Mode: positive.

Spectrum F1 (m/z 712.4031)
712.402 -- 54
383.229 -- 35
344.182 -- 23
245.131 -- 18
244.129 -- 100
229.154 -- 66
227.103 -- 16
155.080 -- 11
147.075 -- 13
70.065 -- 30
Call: By mass alone: 70.065 C4H8N+. Retention time: 7.4 min.

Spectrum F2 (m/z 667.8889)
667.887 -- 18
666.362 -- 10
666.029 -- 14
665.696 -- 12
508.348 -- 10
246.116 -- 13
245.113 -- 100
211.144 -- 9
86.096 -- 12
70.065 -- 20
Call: By mass alone: 86.096 C5H12N+, 70.065 C4H8N+. Retention time: 7.4 min.

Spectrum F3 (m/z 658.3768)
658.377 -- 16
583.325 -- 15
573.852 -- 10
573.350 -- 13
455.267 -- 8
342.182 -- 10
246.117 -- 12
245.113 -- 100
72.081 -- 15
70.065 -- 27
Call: By mass alone: 72.081 C4H10N+, 70.065 C4H8N+. Retention time: 7.4 min.

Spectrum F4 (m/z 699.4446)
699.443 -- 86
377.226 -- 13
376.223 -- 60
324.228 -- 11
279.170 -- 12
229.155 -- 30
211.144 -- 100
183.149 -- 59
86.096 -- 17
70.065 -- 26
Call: Likely formula C37H58N6O7 ([M+H]+, ion C37H59N6O7+). Confidence 0.76. Retention time: 7.4 min.

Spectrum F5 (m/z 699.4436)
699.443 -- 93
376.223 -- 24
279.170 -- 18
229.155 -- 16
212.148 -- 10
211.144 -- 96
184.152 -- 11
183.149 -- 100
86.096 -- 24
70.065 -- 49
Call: Fragment formulas: 376.223 C20H30N3O4+, 279.170 C15H23N2O3+, 86.096 C5H12N+, 70.065 C4H8N+. Likely formula C37H58N6O7 ([M+H]+, ion C37H59N6O7+). Confidence 0.76. Retention time: 7.5 min.

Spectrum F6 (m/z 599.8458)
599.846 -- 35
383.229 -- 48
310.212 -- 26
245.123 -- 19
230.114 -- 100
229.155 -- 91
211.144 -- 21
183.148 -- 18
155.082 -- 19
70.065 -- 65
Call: By mass alone: 155.082 C7H11N2O2+, 70.065 C4H8N+. Retention time: 7.5 min.

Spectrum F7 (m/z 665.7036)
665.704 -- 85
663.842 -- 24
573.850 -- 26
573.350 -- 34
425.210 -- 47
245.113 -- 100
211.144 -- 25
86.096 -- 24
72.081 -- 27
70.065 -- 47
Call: By mass alone: 86.096 C5H12N+, 72.081 C4H10N+, 70.065 C4H8N+. Retention time: 7.5 min.

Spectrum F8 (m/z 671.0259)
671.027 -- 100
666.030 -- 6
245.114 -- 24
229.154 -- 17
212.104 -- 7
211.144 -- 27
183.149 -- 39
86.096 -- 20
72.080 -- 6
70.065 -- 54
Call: By mass alone: 86.096 C5H12N+, 72.080 C4H10N+, 70.065 C4H8N+. Retention time: 7.5 min.

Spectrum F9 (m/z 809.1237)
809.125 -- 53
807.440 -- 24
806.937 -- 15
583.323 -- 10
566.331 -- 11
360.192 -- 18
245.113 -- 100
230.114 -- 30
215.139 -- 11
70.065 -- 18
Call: By mass alone: 70.065 C4H8N+. Retention time: 7.5 min.

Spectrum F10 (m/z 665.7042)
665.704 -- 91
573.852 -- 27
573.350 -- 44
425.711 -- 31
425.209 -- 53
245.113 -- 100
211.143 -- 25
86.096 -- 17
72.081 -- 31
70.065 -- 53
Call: By mass alone: 86.096 C5H12N+, 72.081 C4H10N+, 70.065 C4H8N+. Retention time: 7.5 min.

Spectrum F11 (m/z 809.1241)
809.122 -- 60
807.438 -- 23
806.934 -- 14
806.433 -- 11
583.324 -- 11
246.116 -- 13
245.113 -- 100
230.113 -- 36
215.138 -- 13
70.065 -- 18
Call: By mass alone: 70.065 C4H8N+. Retention time: 7.5 min.

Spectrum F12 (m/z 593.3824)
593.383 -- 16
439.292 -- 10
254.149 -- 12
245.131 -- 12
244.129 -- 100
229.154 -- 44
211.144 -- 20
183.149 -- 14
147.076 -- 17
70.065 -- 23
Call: By mass alone: 147.076 C5H11N2O3+, 70.065 C4H8N+. Retention time: 7.5 min.

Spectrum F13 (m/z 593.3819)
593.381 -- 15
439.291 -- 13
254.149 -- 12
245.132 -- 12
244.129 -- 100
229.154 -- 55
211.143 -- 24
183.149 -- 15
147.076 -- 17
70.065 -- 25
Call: By mass alone: 147.076 C5H11N2O3+, 70.065 C4H8N+. Retention time: 7.5 min.

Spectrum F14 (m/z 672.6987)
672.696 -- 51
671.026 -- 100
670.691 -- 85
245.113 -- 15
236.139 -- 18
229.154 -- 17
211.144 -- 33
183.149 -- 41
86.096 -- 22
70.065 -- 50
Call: By mass alone: 86.096 C5H12N+, 70.065 C4H8N+. Retention time: 7.5 min.

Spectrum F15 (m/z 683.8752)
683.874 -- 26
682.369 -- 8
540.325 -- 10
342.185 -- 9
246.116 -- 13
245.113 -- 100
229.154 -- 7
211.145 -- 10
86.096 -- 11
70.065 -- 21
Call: By mass alone: 86.096 C5H12N+, 70.065 C4H8N+. Retention time: 7.6 min.

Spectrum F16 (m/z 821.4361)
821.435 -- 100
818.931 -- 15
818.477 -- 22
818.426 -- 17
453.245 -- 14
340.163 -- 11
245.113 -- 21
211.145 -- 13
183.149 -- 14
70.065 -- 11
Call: By mass alone: 70.065 C4H8N+. Retention time: 7.6 min.

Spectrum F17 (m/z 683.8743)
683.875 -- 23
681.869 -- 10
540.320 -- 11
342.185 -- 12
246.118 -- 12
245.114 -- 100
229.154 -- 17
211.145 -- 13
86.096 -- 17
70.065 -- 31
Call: By mass alone: 86.096 C5H12N+, 70.065 C4H8N+. Retention time: 7.6 min.

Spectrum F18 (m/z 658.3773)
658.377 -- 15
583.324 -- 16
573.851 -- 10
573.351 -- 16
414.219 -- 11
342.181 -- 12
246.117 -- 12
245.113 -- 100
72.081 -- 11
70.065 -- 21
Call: By mass alone: 72.081 C4H10N+, 70.065 C4H8N+. Retention time: 7.6 min.

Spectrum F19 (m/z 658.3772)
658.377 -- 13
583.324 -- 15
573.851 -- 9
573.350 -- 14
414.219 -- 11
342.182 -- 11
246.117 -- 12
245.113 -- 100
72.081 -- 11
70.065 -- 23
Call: By mass alone: 72.081 C4H10N+, 70.065 C4H8N+. Retention time: 7.7 min.

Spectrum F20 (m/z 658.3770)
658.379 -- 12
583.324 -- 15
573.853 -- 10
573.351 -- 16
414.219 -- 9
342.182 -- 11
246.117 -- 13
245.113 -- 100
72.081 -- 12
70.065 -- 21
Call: By mass alone: 72.081 C4H10N+, 70.065 C4H8N+. Retention time: 7.7 min.

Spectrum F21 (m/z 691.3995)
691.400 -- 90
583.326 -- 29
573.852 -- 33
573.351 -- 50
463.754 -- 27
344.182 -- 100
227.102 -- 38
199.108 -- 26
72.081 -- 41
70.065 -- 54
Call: By mass alone: 72.081 C4H10N+, 70.065 C4H8N+. Retention time: 7.7 min.

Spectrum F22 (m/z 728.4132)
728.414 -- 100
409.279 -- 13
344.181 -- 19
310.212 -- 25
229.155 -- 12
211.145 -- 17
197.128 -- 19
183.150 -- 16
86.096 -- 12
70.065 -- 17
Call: By mass alone: 86.096 C5H12N+, 70.065 C4H8N+. Retention time: 7.7 min.

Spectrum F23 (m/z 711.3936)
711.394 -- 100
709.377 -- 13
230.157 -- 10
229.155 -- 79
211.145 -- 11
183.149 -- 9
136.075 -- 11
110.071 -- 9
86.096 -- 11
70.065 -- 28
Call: By mass alone: 136.075 C8H10NO+, 110.071 C5H8N3+, 86.096 C5H12N+, 70.065 C4H8N+. Retention time: 7.7 min.

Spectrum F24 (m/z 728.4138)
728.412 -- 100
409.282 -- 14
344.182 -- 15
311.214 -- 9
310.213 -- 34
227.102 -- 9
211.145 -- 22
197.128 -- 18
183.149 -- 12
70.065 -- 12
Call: By mass alone: 70.065 C4H8N+. Retention time: 7.8 min.

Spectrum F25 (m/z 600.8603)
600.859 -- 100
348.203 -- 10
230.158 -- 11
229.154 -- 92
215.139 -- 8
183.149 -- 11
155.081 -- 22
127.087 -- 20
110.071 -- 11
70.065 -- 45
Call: By mass alone: 155.081 C7H11N2O2+, 127.087 C6H11N2O+, 110.071 C5H8N3+, 70.065 C4H8N+. Retention time: 7.8 min.

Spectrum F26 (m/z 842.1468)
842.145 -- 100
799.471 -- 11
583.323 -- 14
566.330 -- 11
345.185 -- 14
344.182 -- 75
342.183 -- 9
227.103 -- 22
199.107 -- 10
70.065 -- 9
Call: By mass alone: 70.065 C4H8N+. Retention time: 7.8 min.

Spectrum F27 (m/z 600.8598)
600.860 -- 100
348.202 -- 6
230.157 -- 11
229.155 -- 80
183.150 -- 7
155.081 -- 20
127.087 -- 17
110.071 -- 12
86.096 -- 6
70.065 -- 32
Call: By mass alone: 155.081 C7H11N2O2+, 127.087 C6H11N2O+, 110.071 C5H8N3+, 86.096 C5H12N+, 70.065 C4H8N+. Retention time: 7.8 min.

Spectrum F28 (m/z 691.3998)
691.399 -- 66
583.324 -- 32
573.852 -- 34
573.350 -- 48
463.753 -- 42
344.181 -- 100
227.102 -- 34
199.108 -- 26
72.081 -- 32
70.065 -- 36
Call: By mass alone: 72.081 C4H10N+, 70.065 C4H8N+. Retention time: 7.8 min.

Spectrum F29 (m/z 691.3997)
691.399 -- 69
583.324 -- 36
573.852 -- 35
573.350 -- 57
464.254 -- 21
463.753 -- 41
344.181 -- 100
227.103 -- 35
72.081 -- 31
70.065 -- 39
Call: By mass alone: 72.081 C4H10N+, 70.065 C4H8N+. Retention time: 7.8 min.

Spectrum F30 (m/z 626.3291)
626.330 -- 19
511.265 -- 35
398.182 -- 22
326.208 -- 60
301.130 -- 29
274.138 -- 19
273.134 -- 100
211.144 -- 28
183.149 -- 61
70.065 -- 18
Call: Main product ions: 511.265 C26H35N6O5+, 398.182 C20H24N5O4+, 273.134 C14H17N4O2+, 70.065 C4H8N+. Likely formula C31H43N7O7 ([M+H]+, ion C31H44N7O7+). Confidence 0.75. Retention time: 7.8 min.

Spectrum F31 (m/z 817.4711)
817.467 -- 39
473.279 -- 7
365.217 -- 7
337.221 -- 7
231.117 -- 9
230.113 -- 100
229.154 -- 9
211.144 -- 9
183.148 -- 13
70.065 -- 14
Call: By mass alone: 70.065 C4H8N+. Retention time: 8.0 min.

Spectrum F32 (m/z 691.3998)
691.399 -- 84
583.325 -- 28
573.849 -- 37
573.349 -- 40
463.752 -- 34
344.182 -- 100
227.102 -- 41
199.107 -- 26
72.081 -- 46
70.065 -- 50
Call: By mass alone: 72.081 C4H10N+, 70.065 C4H8N+. Retention time: 8.0 min.

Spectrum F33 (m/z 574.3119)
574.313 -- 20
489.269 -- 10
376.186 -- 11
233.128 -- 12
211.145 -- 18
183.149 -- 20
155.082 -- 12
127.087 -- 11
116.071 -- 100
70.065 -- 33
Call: By mass alone: 155.082 C7H11N2O2+, 127.087 C6H11N2O+, 116.071 C5H10NO2+, 70.065 C4H8N+. Retention time: 8.0 min.

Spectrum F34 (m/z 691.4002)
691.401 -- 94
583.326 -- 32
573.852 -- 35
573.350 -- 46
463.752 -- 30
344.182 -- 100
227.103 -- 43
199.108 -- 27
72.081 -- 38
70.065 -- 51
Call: By mass alone: 72.081 C4H10N+, 70.065 C4H8N+. Retention time: 8.1 min.

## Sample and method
Source: Burkholderia
Mass spectrometer: impact
Time: 48 h
Strain: Burkholderia multivorans CF-2
Medium: LB
Extract: solid-phase extraction
Project: Burkholderia trimethoprim LB
Repository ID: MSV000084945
